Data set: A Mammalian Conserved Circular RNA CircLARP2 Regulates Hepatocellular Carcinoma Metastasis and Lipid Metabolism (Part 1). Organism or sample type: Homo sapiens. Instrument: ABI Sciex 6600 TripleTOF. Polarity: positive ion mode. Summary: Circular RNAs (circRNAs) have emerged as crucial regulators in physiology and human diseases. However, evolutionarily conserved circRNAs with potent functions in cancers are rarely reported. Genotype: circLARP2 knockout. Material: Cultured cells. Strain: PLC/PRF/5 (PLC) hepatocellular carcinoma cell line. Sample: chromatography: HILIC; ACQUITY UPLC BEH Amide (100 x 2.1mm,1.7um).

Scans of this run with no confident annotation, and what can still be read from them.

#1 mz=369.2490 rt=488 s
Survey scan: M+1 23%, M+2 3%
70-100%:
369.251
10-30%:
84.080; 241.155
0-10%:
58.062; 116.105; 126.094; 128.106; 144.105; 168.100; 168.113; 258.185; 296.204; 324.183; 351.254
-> Ion formula probably C18H33N4O4+.
Peaks:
m/z 84.080 C5H10N+
m/z 128.106 C7H14NO+
m/z 168.113 C8H14N3O+
m/z 241.155 C12H21N2O3+
m/z 258.185 C17H24NO+
m/z 369.251 C18H33N4O4+ (precursor)

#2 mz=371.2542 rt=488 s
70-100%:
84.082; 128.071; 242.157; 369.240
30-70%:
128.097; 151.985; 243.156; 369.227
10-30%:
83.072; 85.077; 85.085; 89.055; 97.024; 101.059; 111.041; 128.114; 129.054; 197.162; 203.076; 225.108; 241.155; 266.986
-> By mass alone: 85.077 C4H9N2+, 84.082 C5H10N+. Commonly read as 84.082 (lysine or pipecolate immonium), though other structures fit.

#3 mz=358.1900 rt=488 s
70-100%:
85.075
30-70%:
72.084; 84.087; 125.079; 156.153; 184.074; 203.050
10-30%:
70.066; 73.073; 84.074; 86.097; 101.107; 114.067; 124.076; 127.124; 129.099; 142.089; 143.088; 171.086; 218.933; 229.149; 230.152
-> By mass alone: 127.124 C7H15N2+, 101.107 C5H13N2+, 86.097 C5H12N+, 85.075 C4H9N2+, 70.066 C4H8N+. Commonly read as 70.066 (proline immonium), though other structures fit. The spectrum may be mixed.
